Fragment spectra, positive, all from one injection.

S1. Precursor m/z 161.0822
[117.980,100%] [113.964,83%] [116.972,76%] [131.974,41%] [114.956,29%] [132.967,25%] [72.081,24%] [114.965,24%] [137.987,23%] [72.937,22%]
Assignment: Likely inorganic or metal-containing ion. Estimated probability 0.80. Elutes at 2 s.

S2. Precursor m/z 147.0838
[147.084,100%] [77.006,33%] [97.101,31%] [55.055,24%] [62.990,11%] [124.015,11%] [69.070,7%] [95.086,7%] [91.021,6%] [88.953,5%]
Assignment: Ion C7H15OS+, likely [M+H]+ of C7H14OS; structure open. Estimated probability 0.84. Elutes at 4 s.
Fragment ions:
55.055 = C4H7+ (loss of C3H8OS)
62.990 = CH3OS+ (loss of C6H12)
69.070 = C5H9+ (loss of C2H6OS)
77.006 = C2H5OS+ (loss of C5H10)
91.021 = C3H7OS+ (loss of C4H8)
95.086 = C7H11+ (loss of H4OS)
97.101 = C7H13+ (loss of H2OS)
147.084 = C7H15OS+ precursor

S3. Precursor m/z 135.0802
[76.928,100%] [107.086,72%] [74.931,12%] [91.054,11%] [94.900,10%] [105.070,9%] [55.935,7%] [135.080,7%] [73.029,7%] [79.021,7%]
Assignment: Ion formula probably C9H11O+. May be an in-source fragment. Much of the strong signal is not assigned to this ion. Elutes at 4 s.

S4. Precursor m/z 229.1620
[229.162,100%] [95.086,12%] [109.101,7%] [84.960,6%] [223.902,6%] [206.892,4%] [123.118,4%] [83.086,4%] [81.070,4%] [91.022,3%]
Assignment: Ion formula probably C13H25OS+. Estimated probability 0.69. Elutes at 4 s.
Fragment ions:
81.070 = C6H9+
83.086 = C6H11+
91.022 = C3H7OS+
95.086 = C7H11+
109.101 = C8H13+
123.118 = C9H15+
229.162 = C13H25OS+ precursor

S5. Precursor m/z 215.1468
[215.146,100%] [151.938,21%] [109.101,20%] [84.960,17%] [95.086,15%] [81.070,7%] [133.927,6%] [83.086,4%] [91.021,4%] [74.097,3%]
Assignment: Ion formula probably C12H23OS+. The call may need more than this one scan. Elutes at 5 s.

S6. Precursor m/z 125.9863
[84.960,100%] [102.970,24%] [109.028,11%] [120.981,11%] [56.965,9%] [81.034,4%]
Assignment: Likely calcium adduct ion: CaC3H4NO2+. Estimated probability 0.65. Elutes at 5 s.

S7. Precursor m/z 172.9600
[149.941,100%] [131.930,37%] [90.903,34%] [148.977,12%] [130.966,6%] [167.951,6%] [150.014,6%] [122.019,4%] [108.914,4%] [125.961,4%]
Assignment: Likely inorganic or metal-containing ion. Estimated probability 0.80. Elutes at 5 s.

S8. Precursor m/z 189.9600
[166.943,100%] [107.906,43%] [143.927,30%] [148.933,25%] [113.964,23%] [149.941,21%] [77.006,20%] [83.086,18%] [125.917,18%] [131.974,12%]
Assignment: Likely inorganic or metal-containing ion. Estimated probability 0.80. Elutes at 6 s.

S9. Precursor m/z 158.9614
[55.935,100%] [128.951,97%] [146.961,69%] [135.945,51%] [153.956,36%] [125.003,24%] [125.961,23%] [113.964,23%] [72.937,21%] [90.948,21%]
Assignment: Likely inorganic or metal-containing ion. Estimated probability 0.80. Elutes at 6 s.

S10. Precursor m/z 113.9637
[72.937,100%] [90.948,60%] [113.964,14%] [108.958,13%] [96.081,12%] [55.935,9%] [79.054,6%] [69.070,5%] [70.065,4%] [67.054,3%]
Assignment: Likely iron adduct ion: FeC2H4NO+. Estimated probability 0.97. Elutes at 6 s.

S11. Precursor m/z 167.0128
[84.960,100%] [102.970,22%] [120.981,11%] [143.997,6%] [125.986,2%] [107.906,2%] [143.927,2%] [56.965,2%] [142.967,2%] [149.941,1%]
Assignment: Likely inorganic or metal-containing ion. Estimated probability 0.80. Elutes at 6 s.

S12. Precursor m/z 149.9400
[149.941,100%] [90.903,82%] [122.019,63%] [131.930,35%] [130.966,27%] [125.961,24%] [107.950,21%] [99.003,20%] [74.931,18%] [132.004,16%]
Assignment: Likely inorganic or metal-containing ion. Estimated probability 0.80. Elutes at 7 s.

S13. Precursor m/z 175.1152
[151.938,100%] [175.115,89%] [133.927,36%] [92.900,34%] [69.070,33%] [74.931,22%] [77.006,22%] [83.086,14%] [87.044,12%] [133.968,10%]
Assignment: Ion formula probably C9H19OS+. Much of the strong signal is not assigned to this ion. Elutes at 7 s.

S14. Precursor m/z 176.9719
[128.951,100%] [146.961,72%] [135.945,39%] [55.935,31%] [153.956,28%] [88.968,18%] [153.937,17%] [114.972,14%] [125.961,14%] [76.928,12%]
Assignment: Likely inorganic or metal-containing ion. Estimated probability 0.80. Elutes at 7 s.

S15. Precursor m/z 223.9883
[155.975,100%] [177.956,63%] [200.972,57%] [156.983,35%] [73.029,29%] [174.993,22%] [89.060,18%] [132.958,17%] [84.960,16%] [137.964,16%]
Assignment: Likely inorganic or metal-containing ion. Estimated probability 0.80. Elutes at 7 s.

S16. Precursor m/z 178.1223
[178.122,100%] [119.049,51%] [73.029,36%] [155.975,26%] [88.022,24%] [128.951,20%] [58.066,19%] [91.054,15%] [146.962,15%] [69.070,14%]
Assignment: [M]+ of C11H16NO; a weak lead is trimethyl(phenacyl)azanium, C[N+](C)(C)CC(=O)c1ccccc1 or something close to it. Elutes at 7 s.

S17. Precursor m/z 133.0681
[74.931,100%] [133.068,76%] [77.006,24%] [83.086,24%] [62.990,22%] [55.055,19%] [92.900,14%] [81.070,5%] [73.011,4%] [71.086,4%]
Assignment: Ion formula probably C6H13OS+. Elutes at 7 s.

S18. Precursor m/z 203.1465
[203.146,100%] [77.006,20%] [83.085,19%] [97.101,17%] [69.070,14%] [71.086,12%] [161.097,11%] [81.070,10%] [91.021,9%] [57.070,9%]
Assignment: Ion C11H23OS+, likely [M+H]+ of C11H22OS; structure open. Estimated probability 0.74. Elutes at 8 s.
Fragment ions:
57.070 = C4H9+
69.070 = C5H9+
71.086 = C5H11+
77.006 = C2H5OS+
81.070 = C6H9+
83.085 = C6H11+
91.021 = C3H7OS+
97.101 = C7H13+
203.146 = C11H23OS+ precursor

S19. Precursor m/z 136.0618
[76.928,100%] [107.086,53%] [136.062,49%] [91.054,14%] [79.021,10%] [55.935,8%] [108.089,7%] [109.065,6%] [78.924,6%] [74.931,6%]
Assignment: Ion formula probably C5H6N5+. Much of the strong signal is not assigned to this ion. Elutes at 8 s.

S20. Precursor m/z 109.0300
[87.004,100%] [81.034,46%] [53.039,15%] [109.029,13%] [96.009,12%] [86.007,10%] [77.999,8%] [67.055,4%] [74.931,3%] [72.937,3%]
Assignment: Ion C6H5O2+, likely [M+H]+ of C6H4O2; structure open. Much of the strong signal is not assigned to this ion. Elutes at 8 s.

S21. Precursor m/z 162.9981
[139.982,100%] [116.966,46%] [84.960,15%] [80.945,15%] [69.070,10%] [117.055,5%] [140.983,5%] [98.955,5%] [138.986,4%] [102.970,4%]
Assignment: Likely inorganic or metal-containing ion. Estimated probability 0.80. Elutes at 8 s.

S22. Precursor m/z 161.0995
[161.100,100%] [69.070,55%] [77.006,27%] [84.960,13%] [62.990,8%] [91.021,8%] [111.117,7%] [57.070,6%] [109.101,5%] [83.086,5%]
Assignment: Ion C8H17OS+, likely [M+H]+ of C8H16OS; structure open. Estimated probability 0.85. Elutes at 9 s.
Fragment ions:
57.070 = C4H9+
62.990 = CH3OS+ (loss of C7H14)
69.070 = C5H9+ (loss of C3H8OS)
77.006 = C2H5OS+ (loss of C6H12)
83.086 = C6H11+ (loss of C2H6OS)
91.021 = C3H7OS+ (loss of C5H10)
109.101 = C8H13+ (loss of H4OS)
111.117 = C8H15+ (loss of H2OS)
161.100 = C8H17OS+ precursor
Possible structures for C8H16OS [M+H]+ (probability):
1-sulfinyloctane, CCCCCCCC=S=O: 22%
3-butyl-1-oxido-2,3,4,5-tetrahydrothiophen-1-ium, CCCCC1CC[S+]([O-])C1: 4%
2,4,6-trimethylthiane 1-oxide, CC1CC(C)S(=O)C(C)C1: 4%
other: 70%

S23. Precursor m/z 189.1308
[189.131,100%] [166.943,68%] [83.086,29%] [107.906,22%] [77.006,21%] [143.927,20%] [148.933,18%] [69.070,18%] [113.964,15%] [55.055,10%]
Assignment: Ion C10H21OS+, likely [M+H]+ of C10H20OS; structure open. Elutes at 9 s.

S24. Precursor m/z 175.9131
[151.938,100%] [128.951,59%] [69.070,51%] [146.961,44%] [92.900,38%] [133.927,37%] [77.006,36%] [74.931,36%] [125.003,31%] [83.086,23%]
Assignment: Likely inorganic or metal-containing ion. Estimated probability 0.80. Elutes at 9 s.

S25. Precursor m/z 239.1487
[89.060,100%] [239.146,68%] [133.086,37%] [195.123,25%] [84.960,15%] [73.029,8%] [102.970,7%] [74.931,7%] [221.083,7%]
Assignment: Tentative formulas, best first: C10H23O6+ (score 0.61, explains 67%). The first would be C10H22O6 as [M+H]+. If C10H23O6+: assigned ions: 195.123 C8H19O5+, 133.086 C6H13O3+, 89.060 C4H9O2+, 73.029 C3H5O2+. Elutes at 10 s.

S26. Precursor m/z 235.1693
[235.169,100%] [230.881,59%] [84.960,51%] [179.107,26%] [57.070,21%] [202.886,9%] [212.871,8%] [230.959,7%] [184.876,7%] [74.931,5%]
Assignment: Ion formula probably C15H23O2+. Elutes at 10 s.

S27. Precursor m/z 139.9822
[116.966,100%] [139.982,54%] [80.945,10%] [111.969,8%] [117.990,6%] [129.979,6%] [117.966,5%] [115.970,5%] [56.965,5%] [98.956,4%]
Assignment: Likely inorganic or metal-containing ion. Estimated probability 0.65. Elutes at 10 s.

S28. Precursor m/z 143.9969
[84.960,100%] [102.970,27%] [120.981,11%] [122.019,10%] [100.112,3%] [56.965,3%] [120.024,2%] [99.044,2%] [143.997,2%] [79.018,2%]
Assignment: Likely inorganic or metal-containing ion. Estimated probability 0.80. Elutes at 11 s.

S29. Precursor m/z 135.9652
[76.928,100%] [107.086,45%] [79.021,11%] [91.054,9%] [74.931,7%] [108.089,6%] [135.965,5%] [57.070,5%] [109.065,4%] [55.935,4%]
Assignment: Not annotated. Elutes at 11 s.

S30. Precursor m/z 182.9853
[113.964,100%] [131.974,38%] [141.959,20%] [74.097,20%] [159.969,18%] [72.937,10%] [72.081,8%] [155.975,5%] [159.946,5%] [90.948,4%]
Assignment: Likely inorganic or metal-containing ion. Estimated probability 0.80. Elutes at 12 s.

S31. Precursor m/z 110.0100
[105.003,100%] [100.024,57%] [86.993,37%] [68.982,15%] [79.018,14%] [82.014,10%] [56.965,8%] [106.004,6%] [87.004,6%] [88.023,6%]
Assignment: Mass differences fit CO to 82.014. Elutes at 13 s.

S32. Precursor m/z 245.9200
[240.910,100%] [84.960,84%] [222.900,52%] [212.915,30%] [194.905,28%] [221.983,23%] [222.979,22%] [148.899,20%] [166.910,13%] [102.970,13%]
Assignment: Likely inorganic or metal-containing ion. Estimated probability 0.80. Elutes at 13 s.

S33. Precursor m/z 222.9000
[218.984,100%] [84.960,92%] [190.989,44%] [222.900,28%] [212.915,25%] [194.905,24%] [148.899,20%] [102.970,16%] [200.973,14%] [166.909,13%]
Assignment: Likely inorganic or metal-containing ion. Estimated probability 0.80. Elutes at 13 s.

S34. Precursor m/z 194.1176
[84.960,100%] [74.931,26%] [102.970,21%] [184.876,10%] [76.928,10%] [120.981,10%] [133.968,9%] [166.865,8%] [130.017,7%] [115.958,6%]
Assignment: Ion formula probably C11H16NO2+. Much of the strong signal is not assigned to this ion. Elutes at 14 s.

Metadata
Source given for the study: environmental samples
Acquired on: Q Exactive
Study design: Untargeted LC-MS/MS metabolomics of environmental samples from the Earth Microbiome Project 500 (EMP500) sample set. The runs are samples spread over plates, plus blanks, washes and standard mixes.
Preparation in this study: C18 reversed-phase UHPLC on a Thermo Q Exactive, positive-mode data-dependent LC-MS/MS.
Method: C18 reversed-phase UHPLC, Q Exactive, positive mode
Project: EMP 500 Metabolomics
